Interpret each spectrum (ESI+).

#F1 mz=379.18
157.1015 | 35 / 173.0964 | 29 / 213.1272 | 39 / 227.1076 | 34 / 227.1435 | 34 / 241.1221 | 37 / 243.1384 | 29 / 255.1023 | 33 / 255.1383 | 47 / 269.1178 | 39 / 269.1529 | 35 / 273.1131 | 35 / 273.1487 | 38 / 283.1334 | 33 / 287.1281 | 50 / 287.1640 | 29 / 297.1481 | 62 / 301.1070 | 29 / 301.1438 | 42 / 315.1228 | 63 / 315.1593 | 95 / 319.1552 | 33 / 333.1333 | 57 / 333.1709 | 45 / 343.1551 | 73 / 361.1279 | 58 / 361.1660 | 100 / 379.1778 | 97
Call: Unknown. Observed at 331 s.

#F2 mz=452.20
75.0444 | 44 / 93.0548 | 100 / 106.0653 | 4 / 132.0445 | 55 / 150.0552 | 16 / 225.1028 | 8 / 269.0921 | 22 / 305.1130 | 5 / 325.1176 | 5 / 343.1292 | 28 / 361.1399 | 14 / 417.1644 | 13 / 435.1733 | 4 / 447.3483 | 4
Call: Low-mass fragments fit 93.0548 C3H9O3+, 75.0444 C3H7O2+. Observed at 338 s.

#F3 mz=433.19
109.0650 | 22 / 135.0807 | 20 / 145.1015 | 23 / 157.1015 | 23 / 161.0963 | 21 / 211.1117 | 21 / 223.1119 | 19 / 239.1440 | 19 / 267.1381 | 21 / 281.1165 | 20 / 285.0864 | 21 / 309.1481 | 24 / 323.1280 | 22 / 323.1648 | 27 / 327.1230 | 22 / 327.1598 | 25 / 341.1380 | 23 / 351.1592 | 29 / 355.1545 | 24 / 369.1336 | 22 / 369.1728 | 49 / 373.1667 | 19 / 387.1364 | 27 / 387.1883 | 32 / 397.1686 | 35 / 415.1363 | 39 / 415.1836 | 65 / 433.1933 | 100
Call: Low-mass fragments fit 145.1015 C11H13+, 135.0807 C9H11O+, 109.0650 C7H9O+. Observed at 319 s.

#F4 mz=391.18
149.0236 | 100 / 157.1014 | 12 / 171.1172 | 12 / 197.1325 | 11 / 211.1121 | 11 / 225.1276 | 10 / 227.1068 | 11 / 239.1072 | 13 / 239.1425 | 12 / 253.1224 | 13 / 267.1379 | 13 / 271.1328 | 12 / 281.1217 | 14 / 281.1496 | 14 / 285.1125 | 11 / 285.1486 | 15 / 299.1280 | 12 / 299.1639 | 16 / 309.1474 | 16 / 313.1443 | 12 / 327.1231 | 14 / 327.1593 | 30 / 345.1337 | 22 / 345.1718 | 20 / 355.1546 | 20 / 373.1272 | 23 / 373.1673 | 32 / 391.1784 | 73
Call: Low-mass fragments fit 171.1172 C13H15+. Observed at 324 s.

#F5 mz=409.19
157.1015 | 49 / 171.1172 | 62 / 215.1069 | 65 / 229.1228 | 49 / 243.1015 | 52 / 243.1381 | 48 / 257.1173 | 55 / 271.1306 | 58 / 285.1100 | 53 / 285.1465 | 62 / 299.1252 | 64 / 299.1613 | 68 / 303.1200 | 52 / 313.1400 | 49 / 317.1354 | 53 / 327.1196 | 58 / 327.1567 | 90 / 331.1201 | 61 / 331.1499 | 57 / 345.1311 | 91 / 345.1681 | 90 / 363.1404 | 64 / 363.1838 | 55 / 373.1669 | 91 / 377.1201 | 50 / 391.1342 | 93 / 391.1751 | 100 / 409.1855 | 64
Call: Probably not a sample metabolite as such: calcium adduct ion, CaC17H36NO5Cl+. A better scan would help confirm this. Observed at 337 s.

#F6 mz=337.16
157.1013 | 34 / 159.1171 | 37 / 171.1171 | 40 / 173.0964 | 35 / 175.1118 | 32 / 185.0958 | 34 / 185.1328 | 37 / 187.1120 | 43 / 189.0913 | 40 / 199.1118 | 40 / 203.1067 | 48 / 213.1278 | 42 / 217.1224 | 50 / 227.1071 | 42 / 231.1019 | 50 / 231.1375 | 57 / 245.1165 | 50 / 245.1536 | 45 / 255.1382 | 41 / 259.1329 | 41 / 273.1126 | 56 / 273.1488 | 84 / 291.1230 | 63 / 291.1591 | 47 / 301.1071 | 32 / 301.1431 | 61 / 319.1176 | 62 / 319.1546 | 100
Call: Probably not a sample metabolite as such: calcium adduct ion, CaC13H31NO4S+. Observed at 326 s.

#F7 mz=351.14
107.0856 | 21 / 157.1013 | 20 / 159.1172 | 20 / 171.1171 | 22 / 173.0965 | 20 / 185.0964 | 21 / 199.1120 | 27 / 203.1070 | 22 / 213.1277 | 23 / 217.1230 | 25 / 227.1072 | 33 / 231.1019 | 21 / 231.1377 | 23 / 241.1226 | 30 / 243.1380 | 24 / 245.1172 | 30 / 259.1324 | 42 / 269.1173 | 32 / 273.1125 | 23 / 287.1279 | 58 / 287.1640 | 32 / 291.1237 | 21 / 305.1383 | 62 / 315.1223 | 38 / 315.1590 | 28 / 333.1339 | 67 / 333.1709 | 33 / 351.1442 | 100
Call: Low-mass fragments fit 171.1171 C13H15+, 159.1172 C12H15+, 107.0856 C8H11+. Observed at 321 s.

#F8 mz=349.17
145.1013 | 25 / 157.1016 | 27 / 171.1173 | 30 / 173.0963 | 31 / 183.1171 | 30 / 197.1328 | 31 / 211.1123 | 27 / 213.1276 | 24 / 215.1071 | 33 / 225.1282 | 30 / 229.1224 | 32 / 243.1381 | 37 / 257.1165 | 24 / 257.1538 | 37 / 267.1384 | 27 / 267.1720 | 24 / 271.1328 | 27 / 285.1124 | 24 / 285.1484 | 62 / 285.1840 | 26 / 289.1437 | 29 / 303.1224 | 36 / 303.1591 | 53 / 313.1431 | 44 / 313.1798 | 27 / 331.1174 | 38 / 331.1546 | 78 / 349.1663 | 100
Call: Low-mass fragments fit 171.1173 C13H15+, 145.1013 C11H13+. Observed at 342 s.

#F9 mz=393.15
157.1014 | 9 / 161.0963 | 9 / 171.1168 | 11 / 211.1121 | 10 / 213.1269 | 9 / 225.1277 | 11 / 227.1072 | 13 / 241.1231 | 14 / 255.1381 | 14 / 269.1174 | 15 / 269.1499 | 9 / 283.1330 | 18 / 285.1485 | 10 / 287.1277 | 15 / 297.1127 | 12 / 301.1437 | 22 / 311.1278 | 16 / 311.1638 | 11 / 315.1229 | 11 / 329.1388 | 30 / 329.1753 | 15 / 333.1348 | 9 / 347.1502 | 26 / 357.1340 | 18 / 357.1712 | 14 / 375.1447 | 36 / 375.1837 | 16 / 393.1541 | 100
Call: Low-mass fragments fit 171.1168 C13H15+. Observed at 326 s.

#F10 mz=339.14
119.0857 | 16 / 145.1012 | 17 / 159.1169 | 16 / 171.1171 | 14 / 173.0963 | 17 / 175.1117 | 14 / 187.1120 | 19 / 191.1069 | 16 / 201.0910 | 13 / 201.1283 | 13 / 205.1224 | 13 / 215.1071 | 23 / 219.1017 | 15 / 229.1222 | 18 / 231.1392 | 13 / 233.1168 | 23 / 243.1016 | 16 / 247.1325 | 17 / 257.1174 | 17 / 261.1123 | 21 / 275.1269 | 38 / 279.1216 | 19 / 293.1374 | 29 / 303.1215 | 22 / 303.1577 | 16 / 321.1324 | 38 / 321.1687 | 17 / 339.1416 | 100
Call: Probably not a sample metabolite as such: calcium adduct ion, CaC17H28O2Cl+. Observed at 333 s.

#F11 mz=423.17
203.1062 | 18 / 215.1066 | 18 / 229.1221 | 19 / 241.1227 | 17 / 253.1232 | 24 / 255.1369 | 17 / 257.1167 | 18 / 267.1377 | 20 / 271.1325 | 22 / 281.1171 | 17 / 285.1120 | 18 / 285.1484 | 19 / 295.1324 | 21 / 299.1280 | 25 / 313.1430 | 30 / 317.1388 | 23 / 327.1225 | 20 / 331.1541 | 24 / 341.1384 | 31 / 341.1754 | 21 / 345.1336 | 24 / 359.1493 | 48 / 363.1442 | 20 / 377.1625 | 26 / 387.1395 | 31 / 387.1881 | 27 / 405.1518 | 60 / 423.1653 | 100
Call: Reads as metal adduct ion. Observed at 321 s.

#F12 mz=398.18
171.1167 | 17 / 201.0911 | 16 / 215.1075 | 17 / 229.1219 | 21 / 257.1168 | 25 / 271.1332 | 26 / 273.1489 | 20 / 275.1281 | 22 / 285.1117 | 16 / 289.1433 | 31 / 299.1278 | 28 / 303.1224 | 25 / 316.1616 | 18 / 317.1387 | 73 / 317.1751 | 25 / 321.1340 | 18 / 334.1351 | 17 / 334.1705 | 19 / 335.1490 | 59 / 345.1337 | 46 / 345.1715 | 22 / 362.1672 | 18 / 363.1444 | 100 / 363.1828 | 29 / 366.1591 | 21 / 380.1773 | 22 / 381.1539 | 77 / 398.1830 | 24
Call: Low-mass fragments fit 171.1167 C13H15+. Observed at 323 s.

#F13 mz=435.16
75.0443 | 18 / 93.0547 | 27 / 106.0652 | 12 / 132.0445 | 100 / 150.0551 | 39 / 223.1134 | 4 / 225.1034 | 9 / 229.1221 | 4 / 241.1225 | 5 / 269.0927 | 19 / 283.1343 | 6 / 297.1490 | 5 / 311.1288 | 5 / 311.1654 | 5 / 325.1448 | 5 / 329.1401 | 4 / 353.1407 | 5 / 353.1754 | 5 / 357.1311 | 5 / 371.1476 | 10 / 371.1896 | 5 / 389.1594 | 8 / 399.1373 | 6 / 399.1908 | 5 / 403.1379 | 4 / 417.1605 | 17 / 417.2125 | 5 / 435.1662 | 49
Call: Low-mass fragments fit 106.0652 C7H8N+, 93.0547 C3H9O3+, 75.0443 C3H7O2+. Observed at 330 s.

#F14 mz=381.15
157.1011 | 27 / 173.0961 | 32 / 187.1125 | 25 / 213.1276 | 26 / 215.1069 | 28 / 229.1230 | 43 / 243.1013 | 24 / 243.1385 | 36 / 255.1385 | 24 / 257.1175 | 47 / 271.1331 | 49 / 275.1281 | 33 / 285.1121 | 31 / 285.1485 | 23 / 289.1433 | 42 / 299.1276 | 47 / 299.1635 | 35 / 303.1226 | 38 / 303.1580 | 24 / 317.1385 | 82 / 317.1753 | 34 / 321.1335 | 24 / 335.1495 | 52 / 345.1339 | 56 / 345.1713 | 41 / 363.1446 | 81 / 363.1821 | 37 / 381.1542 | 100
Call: No annotation. Observed at 332 s.

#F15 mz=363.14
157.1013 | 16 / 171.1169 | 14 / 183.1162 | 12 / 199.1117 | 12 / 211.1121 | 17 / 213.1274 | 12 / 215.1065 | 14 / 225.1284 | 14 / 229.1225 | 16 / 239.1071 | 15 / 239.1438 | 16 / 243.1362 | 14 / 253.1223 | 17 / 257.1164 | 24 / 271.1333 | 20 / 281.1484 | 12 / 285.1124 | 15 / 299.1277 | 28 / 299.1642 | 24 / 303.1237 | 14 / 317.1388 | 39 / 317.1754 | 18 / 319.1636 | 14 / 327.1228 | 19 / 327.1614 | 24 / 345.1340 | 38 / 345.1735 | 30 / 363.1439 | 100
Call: Low-mass fragments fit 171.1169 C13H15+. Observed at 322 s.

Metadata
Source given for the study: environmental samples
Instrument: Q Exactive
Study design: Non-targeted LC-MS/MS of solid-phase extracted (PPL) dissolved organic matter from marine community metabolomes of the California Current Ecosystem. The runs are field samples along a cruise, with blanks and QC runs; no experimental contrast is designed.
Latitude and longitude as deposited: 34.85 N, 121.43 W
Extract: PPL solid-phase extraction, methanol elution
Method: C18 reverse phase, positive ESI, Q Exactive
Material: seawater dissolved organic matter
Study: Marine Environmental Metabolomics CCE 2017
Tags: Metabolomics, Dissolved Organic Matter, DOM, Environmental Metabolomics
